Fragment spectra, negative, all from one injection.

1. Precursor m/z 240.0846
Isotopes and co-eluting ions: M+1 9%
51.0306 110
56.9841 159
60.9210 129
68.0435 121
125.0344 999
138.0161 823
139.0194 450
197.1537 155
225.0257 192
Composition C9H15NNaO5-; not identified further. Another ion of the same compound would help confirm this. Observed at 3.3 min. Collision energy 35.

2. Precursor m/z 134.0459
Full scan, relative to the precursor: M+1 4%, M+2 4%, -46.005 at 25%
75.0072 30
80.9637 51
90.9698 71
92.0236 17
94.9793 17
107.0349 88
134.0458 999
Mass differences fit HCN to 107.0349. Small ions: 107.0349 C3H7O4-. Observed at 3.3 min. Collision energy 35.

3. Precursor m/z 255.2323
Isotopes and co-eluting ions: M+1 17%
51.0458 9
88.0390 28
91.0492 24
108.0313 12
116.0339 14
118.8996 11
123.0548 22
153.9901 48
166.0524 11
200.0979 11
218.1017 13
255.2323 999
Best ion formula, uncertain: C16H31O2-. Observed at 3.4 min. Collision energy 35.

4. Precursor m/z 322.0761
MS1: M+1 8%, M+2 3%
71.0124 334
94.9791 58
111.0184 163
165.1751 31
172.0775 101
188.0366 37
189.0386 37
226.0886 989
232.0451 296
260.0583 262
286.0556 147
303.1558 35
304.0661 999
Mass differences fit H2O to 304.0661, 2 H2O to 286.0556. Observed at 3.4 min. Collision energy 35.

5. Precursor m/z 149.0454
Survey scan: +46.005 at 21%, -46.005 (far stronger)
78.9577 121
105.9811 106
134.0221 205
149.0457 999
Best ion formula, uncertain: C5H9O5-. Observed at 3.4 min. Collision energy 35.

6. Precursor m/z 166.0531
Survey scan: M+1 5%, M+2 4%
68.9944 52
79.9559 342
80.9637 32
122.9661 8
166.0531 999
Reads as inorganic or metal-containing ion. A better scan would help confirm this. Observed at 3.4 min. Collision energy 35.

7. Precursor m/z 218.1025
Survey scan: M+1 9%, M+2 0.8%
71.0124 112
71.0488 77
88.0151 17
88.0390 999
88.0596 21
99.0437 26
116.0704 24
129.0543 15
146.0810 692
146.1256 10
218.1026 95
pantothenic acid, CC(C)(CO)C(O)C(=O)NCCC(=O)O; C9H17NO5, [M-H]-. No standard was run. Observed at 3.5 min. Collision energy 35.

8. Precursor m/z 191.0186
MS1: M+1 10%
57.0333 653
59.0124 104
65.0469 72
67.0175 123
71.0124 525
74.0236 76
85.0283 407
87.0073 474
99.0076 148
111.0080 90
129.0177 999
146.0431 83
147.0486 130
Composition C6H7O7-; not identified further. Observed at 3.5 min. Collision energy 35.

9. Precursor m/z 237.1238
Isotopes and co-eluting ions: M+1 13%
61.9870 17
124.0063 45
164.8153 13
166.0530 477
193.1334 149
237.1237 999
Best ion formula, uncertain: C12H17N2O3-. A better scan would help confirm this. Observed at 3.6 min. Collision energy 35.

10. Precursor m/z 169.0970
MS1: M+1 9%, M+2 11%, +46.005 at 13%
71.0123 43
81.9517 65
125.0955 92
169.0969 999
Best ion formula, uncertain: C8H13N2O2-. The call may need more than this one scan. Observed at 3.6 min. Collision energy 35.

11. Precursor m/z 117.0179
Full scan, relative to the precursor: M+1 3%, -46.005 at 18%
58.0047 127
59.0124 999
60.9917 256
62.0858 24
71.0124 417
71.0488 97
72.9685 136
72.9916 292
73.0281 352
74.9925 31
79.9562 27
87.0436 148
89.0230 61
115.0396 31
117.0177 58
Mass differences fit CO2 to 73.0281, CH2O2 to 71.0124. Observed at 3.7 min. Collision energy 35.

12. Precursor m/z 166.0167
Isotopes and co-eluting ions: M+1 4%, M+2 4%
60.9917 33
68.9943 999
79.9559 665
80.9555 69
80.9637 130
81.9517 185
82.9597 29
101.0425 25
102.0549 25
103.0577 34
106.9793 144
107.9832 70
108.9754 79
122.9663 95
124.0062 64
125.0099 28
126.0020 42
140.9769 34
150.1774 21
Reads as inorganic or metal-containing ion. Observed at 3.7 min. Collision energy 35.

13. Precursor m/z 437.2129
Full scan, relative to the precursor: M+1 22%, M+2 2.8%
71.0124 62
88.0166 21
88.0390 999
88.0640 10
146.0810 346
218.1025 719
Composition C18H33N2O10-; not identified further. Observed at 3.7 min. Collision energy 35.

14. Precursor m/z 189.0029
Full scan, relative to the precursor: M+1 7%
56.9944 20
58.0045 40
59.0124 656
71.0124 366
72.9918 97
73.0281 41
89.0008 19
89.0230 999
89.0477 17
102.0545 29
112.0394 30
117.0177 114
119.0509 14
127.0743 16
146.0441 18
Best ion formula, uncertain: C6H5O7-. A better scan would help confirm this. Observed at 3.8 min. Collision energy 35.

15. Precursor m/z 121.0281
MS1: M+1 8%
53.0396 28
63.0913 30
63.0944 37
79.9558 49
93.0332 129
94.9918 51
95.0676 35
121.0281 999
Mass differences fit CO to 93.0332. Small ions: 53.0396 C4H5-. Observed at 3.8 min. Collision energy 35.

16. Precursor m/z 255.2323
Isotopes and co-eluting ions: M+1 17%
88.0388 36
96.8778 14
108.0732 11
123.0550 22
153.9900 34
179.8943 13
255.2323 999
Likely formula C16H32O2 ([M-H]-, ion C16H31O2-). Observed at 3.8 min. Collision energy 35.

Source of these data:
Organism: Mus musculus
Instrument: Thermo Q Exactive Orbitrap
Genotype: Akita diabetic dam
Treatment: 13C-glucose infusion of dam for 3 hours
Material: fetal brain
Health: diabetic pregnancy (hyperglycemic)
Time: embryonic day 18
Sample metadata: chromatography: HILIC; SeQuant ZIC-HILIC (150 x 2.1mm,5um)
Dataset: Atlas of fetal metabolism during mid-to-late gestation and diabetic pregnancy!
